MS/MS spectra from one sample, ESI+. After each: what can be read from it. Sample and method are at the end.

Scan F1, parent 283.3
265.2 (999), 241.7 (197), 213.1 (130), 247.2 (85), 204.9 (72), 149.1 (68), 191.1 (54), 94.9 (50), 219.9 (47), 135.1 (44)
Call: Best ion formula, uncertain: C18H35O2+. The call may need more than this one scan. It comes off at 31.5 min. Collision energy 35.

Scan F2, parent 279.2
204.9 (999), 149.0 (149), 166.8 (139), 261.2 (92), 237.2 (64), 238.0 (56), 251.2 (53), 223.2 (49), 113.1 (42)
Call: Best ion formula, uncertain: C16H23O4+. The call may need more than this one scan. It comes off at 31.6 min. Collision energy 35.

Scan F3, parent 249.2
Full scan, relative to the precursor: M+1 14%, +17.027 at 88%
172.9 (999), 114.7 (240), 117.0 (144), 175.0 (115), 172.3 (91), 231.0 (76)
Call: Best ion formula, uncertain: C13H29O4+. The call may need more than this one scan. It comes off at 31.8 min. Collision energy 35.

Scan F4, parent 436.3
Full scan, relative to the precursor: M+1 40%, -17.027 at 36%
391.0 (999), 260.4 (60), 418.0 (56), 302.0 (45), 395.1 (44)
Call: Best ion formula, uncertain: C26H46NO4+. The call may need more than this one scan. It comes off at 31.9 min. Collision energy 35.

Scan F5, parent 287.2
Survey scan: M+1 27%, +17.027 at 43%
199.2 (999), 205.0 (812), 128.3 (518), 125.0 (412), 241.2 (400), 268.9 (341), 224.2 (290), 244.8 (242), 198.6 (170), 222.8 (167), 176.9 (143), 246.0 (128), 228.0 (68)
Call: Best ion formula, uncertain: C16H31O4+. The call may need more than this one scan. It comes off at 31.9 min. Collision energy 35.

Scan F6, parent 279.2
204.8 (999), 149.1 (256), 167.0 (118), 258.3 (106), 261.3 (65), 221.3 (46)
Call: Best ion formula, uncertain: C16H23O4+. The call may need more than this one scan. The spectrum may be mixed. It comes off at 32.2 min. Collision energy 35.

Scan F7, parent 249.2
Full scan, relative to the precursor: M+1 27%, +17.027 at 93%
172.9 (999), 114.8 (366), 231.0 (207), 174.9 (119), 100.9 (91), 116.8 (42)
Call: Best ion formula, uncertain: C13H29O4+. The call may need more than this one scan. It comes off at 32.2 min. Collision energy 35.

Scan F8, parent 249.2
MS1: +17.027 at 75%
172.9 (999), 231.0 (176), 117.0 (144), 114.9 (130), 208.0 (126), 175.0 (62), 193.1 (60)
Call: Best ion formula, uncertain: C13H29O4+. The call may need more than this one scan. It comes off at 32.2 min. Collision energy 35.

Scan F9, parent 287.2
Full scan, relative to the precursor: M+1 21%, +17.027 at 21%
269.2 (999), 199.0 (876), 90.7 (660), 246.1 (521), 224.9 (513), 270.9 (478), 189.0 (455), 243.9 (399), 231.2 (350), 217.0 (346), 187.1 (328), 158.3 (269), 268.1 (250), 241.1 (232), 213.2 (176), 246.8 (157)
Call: Best ion formula, uncertain: C16H31O4+. The call may need more than this one scan. It comes off at 32.3 min. Collision energy 35.

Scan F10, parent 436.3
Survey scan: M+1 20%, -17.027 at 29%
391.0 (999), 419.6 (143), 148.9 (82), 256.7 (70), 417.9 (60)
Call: Best ion formula, uncertain: C26H46NO4+. The call may need more than this one scan. It comes off at 32.3 min. Collision energy 35.

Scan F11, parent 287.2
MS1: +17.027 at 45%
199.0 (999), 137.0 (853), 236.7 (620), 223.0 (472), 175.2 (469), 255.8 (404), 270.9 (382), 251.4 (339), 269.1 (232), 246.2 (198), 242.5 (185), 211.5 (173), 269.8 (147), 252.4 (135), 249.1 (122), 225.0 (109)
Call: Best ion formula, uncertain: C16H31O4+. The call may need more than this one scan. It comes off at 32.3 min. Collision energy 35.

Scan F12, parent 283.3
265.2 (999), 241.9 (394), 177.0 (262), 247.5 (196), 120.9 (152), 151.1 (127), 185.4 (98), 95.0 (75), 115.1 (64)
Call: Best ion formula, uncertain: C18H35O2+. The call may need more than this one scan. The spectrum may be mixed. It comes off at 32.4 min. Collision energy 35.

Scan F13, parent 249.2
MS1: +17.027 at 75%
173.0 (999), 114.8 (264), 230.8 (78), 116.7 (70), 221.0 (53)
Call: Best ion formula, uncertain: C13H29O4+. The call may need more than this one scan. It comes off at 32.6 min. Collision energy 35.

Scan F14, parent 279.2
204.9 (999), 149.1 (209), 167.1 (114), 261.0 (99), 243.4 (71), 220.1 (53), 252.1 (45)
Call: Best ion formula, uncertain: C16H23O4+. The call may need more than this one scan. It comes off at 32.6 min. Collision energy 35.

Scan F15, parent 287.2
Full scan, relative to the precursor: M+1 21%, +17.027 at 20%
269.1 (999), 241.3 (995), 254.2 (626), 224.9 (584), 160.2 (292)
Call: Best ion formula, uncertain: C16H31O4+. This scan alone may not settle the call. It comes off at 32.7 min. Collision energy 35.

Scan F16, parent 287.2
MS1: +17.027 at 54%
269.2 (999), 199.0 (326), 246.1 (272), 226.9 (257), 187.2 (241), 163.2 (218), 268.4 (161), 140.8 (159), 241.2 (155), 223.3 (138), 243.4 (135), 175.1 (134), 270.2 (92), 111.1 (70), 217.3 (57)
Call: Best ion formula, uncertain: C16H31O4+. This scan alone may not settle the call. It comes off at 32.7 min. Collision energy 35.

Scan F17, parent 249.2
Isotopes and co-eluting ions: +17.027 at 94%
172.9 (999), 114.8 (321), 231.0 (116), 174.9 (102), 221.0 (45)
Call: Best ion formula, uncertain: C13H29O4+. The call may need more than this one scan. It comes off at 33.0 min. Collision energy 35.

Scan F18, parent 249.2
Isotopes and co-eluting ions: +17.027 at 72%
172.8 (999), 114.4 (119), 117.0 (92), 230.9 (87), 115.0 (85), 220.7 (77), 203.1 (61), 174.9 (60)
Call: Best ion formula, uncertain: C13H29O4+. The call may need more than this one scan. It comes off at 33.0 min. Collision energy 35.

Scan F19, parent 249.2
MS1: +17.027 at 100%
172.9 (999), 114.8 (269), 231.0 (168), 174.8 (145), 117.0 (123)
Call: Best ion formula, uncertain: C13H29O4+. The call may need more than this one scan. It comes off at 33.4 min. Collision energy 35.

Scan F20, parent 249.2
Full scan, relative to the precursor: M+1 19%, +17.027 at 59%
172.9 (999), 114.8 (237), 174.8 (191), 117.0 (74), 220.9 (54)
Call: Best ion formula, uncertain: C13H29O4+. The call may need more than this one scan. It comes off at 33.5 min. Collision energy 35.

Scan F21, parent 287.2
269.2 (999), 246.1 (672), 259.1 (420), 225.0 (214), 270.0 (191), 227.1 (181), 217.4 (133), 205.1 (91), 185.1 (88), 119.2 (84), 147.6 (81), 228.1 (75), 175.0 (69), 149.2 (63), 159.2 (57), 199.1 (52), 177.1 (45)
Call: Best ion formula, uncertain: C16H31O4+. The call may need more than this one scan. It comes off at 33.5 min. Collision energy 35.

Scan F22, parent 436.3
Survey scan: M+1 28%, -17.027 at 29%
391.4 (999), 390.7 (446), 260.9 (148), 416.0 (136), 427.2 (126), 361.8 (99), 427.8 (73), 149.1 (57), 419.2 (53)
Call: Best ion formula, uncertain: C26H46NO4+. The call may need more than this one scan. It comes off at 33.6 min. Collision energy 35.

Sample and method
Acquired on: LTQ-FT (Thermo Fisher Scientific)
Run details: a blank or control run
Title: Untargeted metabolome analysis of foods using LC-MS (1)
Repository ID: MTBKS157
